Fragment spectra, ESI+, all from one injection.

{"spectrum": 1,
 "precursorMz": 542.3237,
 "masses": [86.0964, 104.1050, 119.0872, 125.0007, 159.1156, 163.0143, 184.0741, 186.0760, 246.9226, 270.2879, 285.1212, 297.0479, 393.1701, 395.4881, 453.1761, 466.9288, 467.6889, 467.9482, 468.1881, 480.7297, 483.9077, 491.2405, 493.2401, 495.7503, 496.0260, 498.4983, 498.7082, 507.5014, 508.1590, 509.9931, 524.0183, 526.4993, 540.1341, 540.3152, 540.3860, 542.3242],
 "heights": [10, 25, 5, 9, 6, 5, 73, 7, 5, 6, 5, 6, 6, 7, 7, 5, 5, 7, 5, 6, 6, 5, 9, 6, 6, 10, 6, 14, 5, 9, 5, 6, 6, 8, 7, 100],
 "assignment": ["C5H12N+", "", "", "C2H6O4P+", "", "", "C5H15NO4P+", "", "", "", "", "", "", "", "", "", "", "", "", "", "", "", "", "", "", "", "", "", "", "", "", "", "", "", "", "C28H49NO7P+ (precursor)"]}
Annotation: A weak lead: LPC 20:5, C28H48NO7P, [M+H]+. Estimated probability 0.64. Eluted at 393 s.

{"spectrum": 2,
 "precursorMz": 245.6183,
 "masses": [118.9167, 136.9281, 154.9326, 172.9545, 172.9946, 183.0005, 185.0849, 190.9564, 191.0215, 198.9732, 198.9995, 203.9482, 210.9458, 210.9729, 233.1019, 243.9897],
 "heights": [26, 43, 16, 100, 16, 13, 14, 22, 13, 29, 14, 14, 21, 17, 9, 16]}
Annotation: Reads as inorganic or metal-containing ion. Estimated probability 0.65. Eluted at 395 s.

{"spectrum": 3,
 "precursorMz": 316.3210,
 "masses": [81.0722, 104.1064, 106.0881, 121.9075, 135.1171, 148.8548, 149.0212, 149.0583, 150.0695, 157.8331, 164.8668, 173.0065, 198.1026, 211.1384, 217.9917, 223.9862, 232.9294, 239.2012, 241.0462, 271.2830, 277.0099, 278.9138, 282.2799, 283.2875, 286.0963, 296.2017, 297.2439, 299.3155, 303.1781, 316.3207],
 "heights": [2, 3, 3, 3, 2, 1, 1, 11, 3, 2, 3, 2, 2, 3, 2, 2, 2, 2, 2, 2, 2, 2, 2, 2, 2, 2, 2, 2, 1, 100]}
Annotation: Tentative composition C19H42NO2+. Eluted at 381 s.

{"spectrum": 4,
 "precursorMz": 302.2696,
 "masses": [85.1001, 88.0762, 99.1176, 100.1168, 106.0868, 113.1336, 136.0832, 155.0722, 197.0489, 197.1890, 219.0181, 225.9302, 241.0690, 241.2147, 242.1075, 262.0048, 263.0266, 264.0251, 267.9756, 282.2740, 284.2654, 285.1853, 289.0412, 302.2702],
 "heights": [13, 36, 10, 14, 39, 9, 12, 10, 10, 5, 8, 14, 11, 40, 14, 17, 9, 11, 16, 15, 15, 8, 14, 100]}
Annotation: Ion C17H36NO3+, likely [M+H]+ of C17H35NO3; structure open. Eluted at 389 s.

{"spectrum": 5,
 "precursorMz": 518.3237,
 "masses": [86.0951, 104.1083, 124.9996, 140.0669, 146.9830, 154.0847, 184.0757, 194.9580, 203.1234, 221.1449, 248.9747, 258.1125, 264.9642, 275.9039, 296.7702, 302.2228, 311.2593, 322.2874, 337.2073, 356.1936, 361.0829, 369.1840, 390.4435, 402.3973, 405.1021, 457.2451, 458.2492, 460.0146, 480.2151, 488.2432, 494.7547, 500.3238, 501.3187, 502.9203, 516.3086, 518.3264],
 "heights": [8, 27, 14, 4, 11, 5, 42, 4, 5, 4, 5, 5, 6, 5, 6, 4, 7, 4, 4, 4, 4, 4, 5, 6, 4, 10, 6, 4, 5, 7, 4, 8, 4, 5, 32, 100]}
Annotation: A weak lead: LPC 18:3, C26H48NO7P, [M+H]+. Eluted at 392 s.

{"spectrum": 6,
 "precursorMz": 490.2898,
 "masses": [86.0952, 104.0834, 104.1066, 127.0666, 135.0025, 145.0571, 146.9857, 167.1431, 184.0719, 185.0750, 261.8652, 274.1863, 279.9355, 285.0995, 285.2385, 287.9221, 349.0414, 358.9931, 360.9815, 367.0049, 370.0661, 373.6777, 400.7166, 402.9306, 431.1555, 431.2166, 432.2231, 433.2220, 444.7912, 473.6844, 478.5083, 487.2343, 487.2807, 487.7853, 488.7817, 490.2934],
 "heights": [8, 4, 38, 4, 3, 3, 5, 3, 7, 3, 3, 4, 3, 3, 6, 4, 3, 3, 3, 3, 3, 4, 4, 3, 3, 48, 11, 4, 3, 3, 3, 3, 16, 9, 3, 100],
 "assignment": ["", "", "C5H14NO+", "", "", "", "", "C11H19O+", "", "", "", "", "", "", "", "", "", "", "", "", "", "", "", "", "", "C19H37NaO7P+ (loss of C3H9N)", "", "", "", "", "", "", "", "", "", "C22H46NNaO7P+ (precursor)"]}
Annotation: A weak lead: LPC 14:0, C22H46NO7P, [M+Na]+. Estimated probability 0.50. Eluted at 383 s.

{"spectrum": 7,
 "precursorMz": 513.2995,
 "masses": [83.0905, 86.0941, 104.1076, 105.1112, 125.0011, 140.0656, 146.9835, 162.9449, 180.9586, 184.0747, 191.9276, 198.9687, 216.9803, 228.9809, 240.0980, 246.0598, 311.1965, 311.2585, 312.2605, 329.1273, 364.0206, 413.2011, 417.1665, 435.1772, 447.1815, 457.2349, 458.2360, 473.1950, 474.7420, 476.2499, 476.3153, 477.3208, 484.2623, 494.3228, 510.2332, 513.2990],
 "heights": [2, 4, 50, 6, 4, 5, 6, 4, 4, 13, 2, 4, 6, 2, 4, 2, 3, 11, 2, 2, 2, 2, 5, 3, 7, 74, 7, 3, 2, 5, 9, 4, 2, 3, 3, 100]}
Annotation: Precursor loses C4H8 to 457.2349. Small ions: 104.1076 C5H14NO+. Commonly read as 104.1076 (choline), though other structures fit. Formula: undetermined. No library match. Eluted at 399 s.

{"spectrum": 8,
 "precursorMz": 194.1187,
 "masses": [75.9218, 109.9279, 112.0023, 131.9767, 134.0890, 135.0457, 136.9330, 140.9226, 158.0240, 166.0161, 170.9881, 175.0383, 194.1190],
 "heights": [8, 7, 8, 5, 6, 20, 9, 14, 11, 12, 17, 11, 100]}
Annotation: Tentative composition C11H16NO2+. A better scan would help confirm this. Eluted at 388 s.

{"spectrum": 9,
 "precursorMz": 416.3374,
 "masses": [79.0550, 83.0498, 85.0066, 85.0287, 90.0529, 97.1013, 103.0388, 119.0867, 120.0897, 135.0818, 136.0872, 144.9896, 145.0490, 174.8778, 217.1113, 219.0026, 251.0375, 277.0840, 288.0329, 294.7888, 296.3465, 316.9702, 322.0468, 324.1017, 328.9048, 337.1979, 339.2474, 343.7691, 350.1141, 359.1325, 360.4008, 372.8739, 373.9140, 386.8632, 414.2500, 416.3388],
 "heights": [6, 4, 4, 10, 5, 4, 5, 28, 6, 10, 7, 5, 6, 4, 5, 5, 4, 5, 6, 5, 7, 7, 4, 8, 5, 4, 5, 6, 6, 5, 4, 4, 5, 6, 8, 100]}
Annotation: Tentative composition C23H46NO5+. This spectrum alone may not be enough to confirm it. Eluted at 402 s.

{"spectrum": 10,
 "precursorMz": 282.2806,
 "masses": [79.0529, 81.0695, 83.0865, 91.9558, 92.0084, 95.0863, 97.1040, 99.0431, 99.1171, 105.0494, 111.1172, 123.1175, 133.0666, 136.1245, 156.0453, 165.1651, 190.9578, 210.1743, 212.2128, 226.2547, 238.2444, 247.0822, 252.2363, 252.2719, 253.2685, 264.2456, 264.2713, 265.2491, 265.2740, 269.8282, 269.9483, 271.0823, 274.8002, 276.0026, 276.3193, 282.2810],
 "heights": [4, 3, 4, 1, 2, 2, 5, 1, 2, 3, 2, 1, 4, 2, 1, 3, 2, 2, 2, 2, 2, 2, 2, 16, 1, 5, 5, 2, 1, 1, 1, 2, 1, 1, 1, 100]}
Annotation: Tentative composition C18H36NO+. Eluted at 397 s.

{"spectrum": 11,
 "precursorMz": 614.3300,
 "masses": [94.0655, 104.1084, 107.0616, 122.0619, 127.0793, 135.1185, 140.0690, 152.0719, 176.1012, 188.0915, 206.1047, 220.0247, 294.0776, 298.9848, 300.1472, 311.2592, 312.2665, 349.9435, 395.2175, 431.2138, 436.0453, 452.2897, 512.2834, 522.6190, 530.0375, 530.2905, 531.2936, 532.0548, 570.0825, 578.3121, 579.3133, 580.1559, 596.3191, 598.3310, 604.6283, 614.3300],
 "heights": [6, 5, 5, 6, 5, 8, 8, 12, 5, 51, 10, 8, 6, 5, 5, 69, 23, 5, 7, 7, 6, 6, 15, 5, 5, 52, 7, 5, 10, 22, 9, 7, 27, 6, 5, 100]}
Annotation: Precursor loses H2O to 596.3191. Small ions: 94.0655 C6H8N+. Formula: undetermined. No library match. Eluted at 383 s.

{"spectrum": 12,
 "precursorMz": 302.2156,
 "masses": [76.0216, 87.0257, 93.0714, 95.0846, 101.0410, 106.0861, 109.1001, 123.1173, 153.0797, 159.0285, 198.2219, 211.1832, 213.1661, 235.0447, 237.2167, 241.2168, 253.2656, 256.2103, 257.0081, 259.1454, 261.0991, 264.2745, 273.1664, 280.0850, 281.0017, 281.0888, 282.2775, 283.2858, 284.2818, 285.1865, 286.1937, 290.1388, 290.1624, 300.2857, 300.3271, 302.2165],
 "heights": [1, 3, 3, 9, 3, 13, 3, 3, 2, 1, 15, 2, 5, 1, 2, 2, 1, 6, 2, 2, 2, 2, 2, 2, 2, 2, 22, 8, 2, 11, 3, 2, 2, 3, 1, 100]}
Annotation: Tentative composition C16H32NO2S+. Eluted at 403 s.

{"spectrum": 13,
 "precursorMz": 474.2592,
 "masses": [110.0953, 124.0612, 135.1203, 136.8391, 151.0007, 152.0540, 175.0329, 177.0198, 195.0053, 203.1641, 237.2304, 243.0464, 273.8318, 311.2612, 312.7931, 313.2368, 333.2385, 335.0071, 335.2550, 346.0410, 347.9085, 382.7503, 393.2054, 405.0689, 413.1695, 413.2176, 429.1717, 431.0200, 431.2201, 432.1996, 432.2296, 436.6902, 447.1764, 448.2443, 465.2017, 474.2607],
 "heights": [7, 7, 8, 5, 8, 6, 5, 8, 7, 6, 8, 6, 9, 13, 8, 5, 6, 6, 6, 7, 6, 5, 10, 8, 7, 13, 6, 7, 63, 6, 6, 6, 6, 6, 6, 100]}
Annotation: Tentative composition C21H42NNaO7P+. Eluted at 396 s.

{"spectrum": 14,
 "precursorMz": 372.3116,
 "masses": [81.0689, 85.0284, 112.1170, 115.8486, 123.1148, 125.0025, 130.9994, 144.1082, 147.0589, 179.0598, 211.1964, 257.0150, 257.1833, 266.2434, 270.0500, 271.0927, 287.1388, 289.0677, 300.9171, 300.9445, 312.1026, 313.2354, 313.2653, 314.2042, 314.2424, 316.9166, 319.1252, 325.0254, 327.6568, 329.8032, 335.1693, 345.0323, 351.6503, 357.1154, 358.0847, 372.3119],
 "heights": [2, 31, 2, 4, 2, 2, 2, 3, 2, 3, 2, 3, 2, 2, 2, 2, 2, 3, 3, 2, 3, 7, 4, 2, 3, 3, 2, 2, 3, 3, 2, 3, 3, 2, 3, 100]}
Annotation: Ion formula C21H42NO4+; adduct and structure open. Eluted at 405 s.

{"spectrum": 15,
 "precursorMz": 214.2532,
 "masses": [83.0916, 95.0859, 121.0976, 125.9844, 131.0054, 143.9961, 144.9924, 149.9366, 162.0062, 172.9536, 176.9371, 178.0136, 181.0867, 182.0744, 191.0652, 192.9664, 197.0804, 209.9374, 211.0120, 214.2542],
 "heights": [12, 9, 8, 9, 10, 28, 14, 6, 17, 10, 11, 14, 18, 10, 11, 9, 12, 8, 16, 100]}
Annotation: Tentative composition C14H32N+. Much of the strong signal is not assigned to this ion. Eluted at 387 s.

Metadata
Source: Mus musculus
MS platform: maXis
Treatment: poly I:C, no Streptococcus
Material: fetal intestine
Project: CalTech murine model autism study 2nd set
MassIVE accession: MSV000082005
